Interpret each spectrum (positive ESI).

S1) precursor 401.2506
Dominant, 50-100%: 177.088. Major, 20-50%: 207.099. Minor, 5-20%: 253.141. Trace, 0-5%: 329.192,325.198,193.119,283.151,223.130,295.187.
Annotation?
Ranked ion formulas (unconfirmed): C19H38NaO7+, score 0.10. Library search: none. RT 7.8 min.

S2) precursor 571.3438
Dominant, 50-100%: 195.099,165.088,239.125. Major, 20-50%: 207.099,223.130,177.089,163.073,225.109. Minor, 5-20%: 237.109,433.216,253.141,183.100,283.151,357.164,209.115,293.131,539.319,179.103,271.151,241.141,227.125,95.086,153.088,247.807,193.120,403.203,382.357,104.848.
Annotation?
Neutral losses: CH4O to 539.319. Small ions: 95.086 C7H11+. No formula scored well. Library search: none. RT 6.1 min.

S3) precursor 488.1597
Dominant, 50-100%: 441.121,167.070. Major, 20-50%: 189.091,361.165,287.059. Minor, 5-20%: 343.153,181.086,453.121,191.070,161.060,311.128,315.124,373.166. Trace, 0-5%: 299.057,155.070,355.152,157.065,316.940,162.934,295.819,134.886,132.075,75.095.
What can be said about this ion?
Ion formula probably C21H30NO10S+. Another ion of the same compound would help confirm this. RT 5.1 min.
Assigned peaks: 155.070 C8H11O3+; 161.060 C10H9O2+; 167.070 C9H11O3+; 181.086 C10H13O3+; 189.091 C12H13O2+; 191.070 C11H11O3+; 287.059 C12H15O6S+; 311.128 C19H19O4+; 315.124 C18H19O5+; 361.165 C20H25O6+; 441.121 C20H25O9S+ (loss of CH5NO); 453.121 C21H25O9S+ (loss of H2O + NH3)

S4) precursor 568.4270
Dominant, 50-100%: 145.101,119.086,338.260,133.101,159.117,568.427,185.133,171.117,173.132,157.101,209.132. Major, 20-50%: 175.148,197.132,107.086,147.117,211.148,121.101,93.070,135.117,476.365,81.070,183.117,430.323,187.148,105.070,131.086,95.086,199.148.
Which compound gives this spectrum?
Small ions: 173.132 C13H17+, 171.117 C13H15+, 159.117 C12H15+, 157.101 C12H13+, 147.117 C11H15+, 145.101 C11H13+, 135.117 C10H15+, 133.101 C10H13+, 131.086 C10H11+, 121.101 C9H13+, 119.086 C9H11+, 107.086 C8H11+, 105.070 C8H9+, 95.086 C7H11+, 93.070 C7H9+, 81.070 C6H9+. Ranked ion formulas (unconfirmed): C38H54N3O+, score 0.36. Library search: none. RT 7.9 min.

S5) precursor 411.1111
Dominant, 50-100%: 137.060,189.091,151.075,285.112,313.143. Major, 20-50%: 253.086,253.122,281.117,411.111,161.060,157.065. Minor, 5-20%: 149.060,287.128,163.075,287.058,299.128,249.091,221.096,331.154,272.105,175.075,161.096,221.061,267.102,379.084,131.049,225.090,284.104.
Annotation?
Likely formula C19H22O8S ([M+H]+, ion C19H23O8S+). RT 5.2 min.
Assigned peaks: 131.049 C9H7O+; 137.060 C8H9O2+; 149.060 C9H9O2+; 151.075 C9H11O2+; 157.065 C11H9O+; 161.060 C10H9O2+; 161.096 C11H13O+; 163.075 C10H11O2+; 175.075 C11H11O2+; 189.091 C12H13O2+; 221.061 C15H9O2+; 221.096 C16H13O+; 225.090 C15H13O2+; 249.091 C17H13O2+; 253.086 C16H13O3+; 253.122 C17H17O2+; 267.102 C17H15O3+; 281.117 C18H17O3+; 285.112 C17H17O4+; 287.058 C12H15O6S+; 287.128 C17H19O4+; 299.128 C18H19O4+; 313.143 C19H21O4+ (loss of H2O4S); 331.154 C19H23O5+ (loss of SO3); 379.084 C18H19O7S+ (loss of CH4O); 411.111 C19H23O8S+ precursor

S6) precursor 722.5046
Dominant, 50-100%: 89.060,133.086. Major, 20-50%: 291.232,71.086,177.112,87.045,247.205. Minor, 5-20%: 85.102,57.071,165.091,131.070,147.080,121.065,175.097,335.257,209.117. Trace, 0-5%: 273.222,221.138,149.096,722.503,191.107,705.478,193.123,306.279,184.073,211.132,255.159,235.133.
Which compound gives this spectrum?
[M+NH4]+ of C37H68O12; a weak lead is CCCCCCCCCc1ccc(OCCOCCOCCOCCOCCOCCOCCOCCOCCOCCOCCO)cc1 or something close to it. Class: Phenol ethers. RT 8.4 min.
Structure candidates for C37H68O12 [M+NH4]+, most likely first: CCCCCCCCCc1ccc(OCCOCCOCCOCCOCCOCCOCCOCCOCCOCCOCCO)cc1, p=37%; CCCCCCC(C)(C)c1ccc(OCCOCCOCCOCCOCCOCCOCCOCCOCCOCCOCCO)cc1, p=11%; CCC(C)CCC(CC)c1ccc(OCCOCCOCCOCCOCCOCCOCCOCCOCCOCCOCCO)cc1, p=6%; other, p=46%
Assigned peaks: 57.071 C4H9+; 71.086 C5H11+; 85.102 C6H13+; 87.045 C4H7O2+; 89.060 C4H9O2+; 121.065 C8H9O+; 131.070 C6H11O3+; 133.086 C6H13O3+; 147.080 C10H11O+; 149.096 C10H13O+; 165.091 C10H13O2+; 175.097 C8H15O4+; 177.112 C8H17O4+; 209.117 C12H17O3+; 221.138 C10H21O5+; 247.205 C17H27O+; 273.222 C19H29O+; 291.232 C19H31O2+; 335.257 C21H35O3+; 722.503 C37H72NO12+ precursor

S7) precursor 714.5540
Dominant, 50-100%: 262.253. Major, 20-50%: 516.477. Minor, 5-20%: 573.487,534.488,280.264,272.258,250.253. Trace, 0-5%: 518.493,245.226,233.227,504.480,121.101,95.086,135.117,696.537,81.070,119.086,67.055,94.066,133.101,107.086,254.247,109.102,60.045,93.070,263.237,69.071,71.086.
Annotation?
Tentatively the lipid HexCer 34:2;O3 (C40H75NO9, [M+H]+). RT 7.3 min.
Assigned peaks: 233.227 C17H29+; 245.226 C18H29+; 250.253 C17H32N+; 262.253 C18H32N+; 272.258 C16H34NO2+; 280.264 C18H34NO+; 504.480 C33H62NO2+; 516.477 C34H62NO2+; 518.493 C34H64NO2+; 534.488 C34H64NO3+; 573.487 C37H65O4+

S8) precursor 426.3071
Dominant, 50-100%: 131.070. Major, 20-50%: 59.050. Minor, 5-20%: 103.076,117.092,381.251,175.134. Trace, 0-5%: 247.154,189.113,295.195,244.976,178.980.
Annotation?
Ion formula probably C20H44NO8+. RT 5.8 min.
Assigned peaks: 59.050 C3H7O+; 103.076 C5H11O2+; 117.092 C6H13O2+; 131.070 C6H11O3+; 175.134 C9H19O3+; 189.113 C9H17O4+

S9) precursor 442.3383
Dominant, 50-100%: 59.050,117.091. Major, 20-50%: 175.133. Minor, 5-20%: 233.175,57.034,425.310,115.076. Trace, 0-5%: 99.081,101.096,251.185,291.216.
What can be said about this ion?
Likely PPG (7), CC(O)COC(C)COC(C)COC(C)COC(C)COC(C)COC(C)CO (C21H44O8, [M+NH4]+). Class: Organooxygen compounds. RT 6.2 min.
Structure candidates for C21H44O8 [M+NH4]+, most likely first: PPG (7), CC(O)COC(C)COC(C)COC(C)COC(C)COC(C)COC(C)CO, p=86%; CC(O)COCC(C)OCC(C)OCC(C)OCC(C)OCC(C)OCC(C)O, p=3%; other, p=11%
Assigned peaks: 57.034 C3H5O+; 59.050 C3H7O+; 115.076 C6H11O2+; 117.091 C6H13O2+; 175.133 C9H19O3+; 233.175 C12H25O4+; 425.310 C21H45O8+ (loss of NH3)

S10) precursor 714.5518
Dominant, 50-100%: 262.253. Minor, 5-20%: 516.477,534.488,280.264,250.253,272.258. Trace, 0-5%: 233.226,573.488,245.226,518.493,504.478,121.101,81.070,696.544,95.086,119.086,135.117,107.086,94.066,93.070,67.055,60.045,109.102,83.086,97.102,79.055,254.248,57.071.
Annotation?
Tentatively the lipid HexCer 34:2;O3 (C40H75NO9, [M+H]+). RT 8.4 min.
Assigned peaks: 233.226 C17H29+; 245.226 C18H29+; 250.253 C17H32N+; 262.253 C18H32N+; 272.258 C16H34NO2+; 280.264 C18H34NO+; 504.478 C33H62NO2+; 516.477 C34H62NO2+; 518.493 C34H64NO2+; 534.488 C34H64NO3+; 573.488 C37H65O4+

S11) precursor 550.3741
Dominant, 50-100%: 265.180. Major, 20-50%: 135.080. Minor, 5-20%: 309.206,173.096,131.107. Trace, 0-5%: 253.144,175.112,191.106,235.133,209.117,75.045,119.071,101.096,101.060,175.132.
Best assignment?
[M+NH4]+ of C31H48O7; best candidate, uncertain: CCCCOCCOCC(O)COc1ccc(C(C)(C)c2ccc(OCC(O)COCCCC)cc2)cc1. Class: Benzene and substituted derivatives. RT 8.4 min.
Structure candidates for C31H48O7 [M+NH4]+, most likely first: CCCCOCCOCC(O)COc1ccc(C(C)(C)c2ccc(OCC(O)COCCCC)cc2)cc1, p=65%; CC(C)COCCOCC(O)COc1ccc(C(C)(C)c2ccc(OCC(O)COCC(C)C)cc2)cc1 (in silico), p=3%; other, p=32%
Assigned peaks: 131.107 C7H15O2+; 135.080 C9H11O+; 173.096 C12H13O+; 265.180 C16H25O3+; 309.206 C18H29O4+

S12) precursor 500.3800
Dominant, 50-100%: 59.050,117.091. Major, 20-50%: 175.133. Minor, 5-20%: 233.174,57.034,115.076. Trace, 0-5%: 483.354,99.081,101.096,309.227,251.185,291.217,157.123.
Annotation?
Likely PPG (8), CC(O)COC(C)COC(C)COC(C)COC(C)COC(C)COC(C)COC(C)CO (C24H50O9, [M+NH4]+). Class: Organooxygen compounds. RT 6.7 min.
Structure candidates for C24H50O9 [M+NH4]+, most likely first: PPG (8), CC(O)COC(C)COC(C)COC(C)COC(C)COC(C)COC(C)COC(C)CO, p=72%; CC(O)COC(C)COC(C)COC(C)COCC(C)OCC(C)OCC(C)OCC(C)O, p=6%; other, p=22%
Assigned peaks: 57.034 C3H5O+; 59.050 C3H7O+; 115.076 C6H11O2+; 117.091 C6H13O2+; 175.133 C9H19O3+; 233.174 C12H25O4+

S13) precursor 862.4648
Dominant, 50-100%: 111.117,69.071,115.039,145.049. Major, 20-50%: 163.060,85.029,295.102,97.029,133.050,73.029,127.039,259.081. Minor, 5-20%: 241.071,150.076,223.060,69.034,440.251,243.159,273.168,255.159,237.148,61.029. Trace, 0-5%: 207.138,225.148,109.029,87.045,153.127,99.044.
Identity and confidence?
Ion formula probably C38H72NO20+. RT 5.2 min.
Assigned peaks: 61.029 C2H5O2+; 69.034 C4H5O+; 69.071 C5H9+; 73.029 C3H5O2+; 85.029 C4H5O2+; 97.029 C5H5O2+; 111.117 C8H15+; 115.039 C5H7O3+; 127.039 C6H7O3+; 133.050 C5H9O4+; 145.049 C6H9O4+; 150.076 C5H12NO4+; 163.060 C6H11O5+; 207.138 C13H19O2+; 223.060 C11H11O5+; 225.148 C13H21O3+; 237.148 C14H21O3+; 241.071 C11H13O6+; 243.159 C13H23O4+; 255.159 C14H23O4+; 259.081 C11H15O7+; 295.102 C11H19O9+; 440.251 C19H38NO10+

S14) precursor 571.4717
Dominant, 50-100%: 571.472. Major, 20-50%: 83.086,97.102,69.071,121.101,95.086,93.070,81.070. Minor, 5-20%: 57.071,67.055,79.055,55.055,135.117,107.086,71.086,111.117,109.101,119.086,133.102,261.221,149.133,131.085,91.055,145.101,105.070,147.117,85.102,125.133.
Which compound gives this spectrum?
Ion formula probably C37H63O4+. RT 7.5 min.
Assigned peaks: 55.055 C4H7+; 57.071 C4H9+; 67.055 C5H7+; 69.071 C5H9+; 71.086 C5H11+; 79.055 C6H7+; 81.070 C6H9+; 83.086 C6H11+; 85.102 C6H13+; 91.055 C7H7+; 93.070 C7H9+; 95.086 C7H11+; 97.102 C7H13+; 105.070 C8H9+; 107.086 C8H11+; 109.101 C8H13+; 111.117 C8H15+; 119.086 C9H11+; 121.101 C9H13+; 125.133 C9H17+; 131.085 C10H11+; 133.102 C10H13+; 135.117 C10H15+; 145.101 C11H13+; 147.117 C11H15+; 149.133 C11H17+; 261.221 C18H29O+; 571.472 C37H63O4+ precursor

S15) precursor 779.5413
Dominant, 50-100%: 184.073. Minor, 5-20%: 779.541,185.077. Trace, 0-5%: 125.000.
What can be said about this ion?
Probably PC 36:6, C44H76NO8P, as [M+H]+. What was isolated is the M+1 isotope of that ion. RT 8.0 min.

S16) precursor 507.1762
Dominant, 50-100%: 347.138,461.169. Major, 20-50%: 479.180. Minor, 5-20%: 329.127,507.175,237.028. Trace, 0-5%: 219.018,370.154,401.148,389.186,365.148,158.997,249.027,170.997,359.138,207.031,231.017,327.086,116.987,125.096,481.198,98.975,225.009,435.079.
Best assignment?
Ranked ion formulas (unconfirmed): C19H31N4O10S+, score 0.29. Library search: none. RT 5.2 min.

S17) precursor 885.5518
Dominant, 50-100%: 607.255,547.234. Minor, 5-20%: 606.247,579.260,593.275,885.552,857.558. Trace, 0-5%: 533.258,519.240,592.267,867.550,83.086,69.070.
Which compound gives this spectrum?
[M+H]+ of C55H72N4O6; a weak lead is Pheophytin-b, C=Cc1c(C)c2cc3nc(c4c5[nH]c(cc6nc(cc1[nH]2)C(C=O)=C6CC)c(C)c5C(=O)C4C(=O)OC)C(CCC(=O)OCC=C(C)CCCC(C)CCCC(C)CCCC(C)C)C3C or something close to it. Class: Tetrapyrroles and derivatives. RT 8.2 min.
Structure candidates for C55H72N4O6 [M+H]+, most likely first: Pheophytin-b, C=Cc1c(C)c2cc3nc(c4c5[nH]c(cc6nc(cc1[nH]2)C(C=O)=C6CC)c(C)c5C(=O)C4C(=O)OC)C(CCC(=O)OCC=C(C)CCCC(C)CCCC(C)CCCC(C)C)C3C, p=66%; other, p=34%
Assigned peaks: 547.234 C33H31N4O4+; 579.260 C34H35N4O5+; 593.275 C35H37N4O5+; 606.247 C35H34N4O6+•; 607.255 C35H35N4O6+; 857.558 C54H73N4O5+ (loss of CO); 885.552 C55H73N4O6+ precursor

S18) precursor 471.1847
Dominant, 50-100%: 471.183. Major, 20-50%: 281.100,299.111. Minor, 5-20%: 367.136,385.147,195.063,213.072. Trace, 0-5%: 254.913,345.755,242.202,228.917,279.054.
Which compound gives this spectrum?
Likely CC(O)CC(=O)OC(C)CC(=O)OC(C)CC(=O)OC(C)CC(=O)OC(C)CC(=O)O (C20H32O11, [M+Na]+). Class: Carboxylic acids and derivatives. RT 6.3 min.
Structure candidates for C20H32O11 [M+Na]+, most likely first: CC(O)CC(=O)OC(C)CC(=O)OC(C)CC(=O)OC(C)CC(=O)OC(C)CC(=O)O, p=77%; other, p=23%
Assigned peaks: 195.063 C8H12NaO4+; 281.100 C12H18NaO6+; 299.111 C12H20NaO7+; 367.136 C16H24NaO8+; 385.147 C16H26NaO9+ (loss of C4H6O2); 471.183 C20H32NaO11+ precursor

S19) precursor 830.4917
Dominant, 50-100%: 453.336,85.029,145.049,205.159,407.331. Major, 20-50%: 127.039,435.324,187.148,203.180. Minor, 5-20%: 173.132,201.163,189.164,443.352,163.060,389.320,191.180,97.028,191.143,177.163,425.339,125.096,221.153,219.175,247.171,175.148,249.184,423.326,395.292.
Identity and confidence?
[M+NH4]+ of C42H68O15; a weak lead is CC1(C)CCC2(C(=O)OC3OC(CO)C(O)C(O)C3OC3OC(CO)C(O)C(O)C3O)CCC3(C)C(=CCC4C5(C)CC(O)C(O)C(C)(C)C5CCC43C)C2C1O or something close to it. Class: Prenol lipids. RT 5.3 min.
Structure candidates for C42H68O15 [M+NH4]+, most likely first: CC1(C)CCC2(C(=O)OC3OC(CO)C(O)C(O)C3OC3OC(CO)C(O)C(O)C3O)CCC3(C)C(=CCC4C5(C)CC(O)C(O)C(C)(C)C5CCC43C)C2C1O, p=33%; CC1(C)CCC2(C(=O)OC3OC(COC4OC(CO)C(O)C(O)C4O)C(O)C(O)C3O)CCC3(C)C(=CCC4C5(C)CC(O)C(O)C(C)(C)C5CCC43C)C2C1O, p=3%; other, p=64%
Assigned peaks: 85.029 C4H5O2+; 97.028 C5H5O2+; 125.096 C8H13O+; 127.039 C6H7O3+; 145.049 C6H9O4+; 163.060 C6H11O5+; 173.132 C13H17+; 175.148 C13H19+; 177.163 C13H21+; 187.148 C14H19+; 189.164 C14H21+; 191.143 C13H19O+; 191.180 C14H23+; 201.163 C15H21+; 203.180 C15H23+; 205.159 C14H21O+; 219.175 C15H23O+; 221.153 C14H21O2+; 389.320 C29H41+; 407.331 C29H43O+; 423.326 C29H43O2+; 443.352 C29H47O3+; 453.336 C30H45O3+

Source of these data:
Organism or sample type: Miconia hispidula
MS platform: Orbitrap Fusion
Study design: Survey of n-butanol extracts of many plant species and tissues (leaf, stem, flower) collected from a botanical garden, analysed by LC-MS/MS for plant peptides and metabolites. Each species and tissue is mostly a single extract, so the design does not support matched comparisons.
Setting: botanical garden, adult live plants
Material: leaf
Dataset: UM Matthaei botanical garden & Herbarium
Tags: Plant peptides
